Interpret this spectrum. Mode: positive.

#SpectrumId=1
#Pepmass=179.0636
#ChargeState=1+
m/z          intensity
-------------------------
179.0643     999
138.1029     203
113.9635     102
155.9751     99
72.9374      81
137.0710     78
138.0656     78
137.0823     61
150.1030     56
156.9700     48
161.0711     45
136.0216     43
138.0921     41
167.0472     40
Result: No formula scored well. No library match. RT = 557 s

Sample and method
Acquired on: Q Exactive
Study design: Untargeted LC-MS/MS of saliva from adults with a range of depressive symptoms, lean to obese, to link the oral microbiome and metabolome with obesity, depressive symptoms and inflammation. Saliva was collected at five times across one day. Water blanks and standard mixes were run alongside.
Run type: blank
Project: SEED - Saliva Dataset
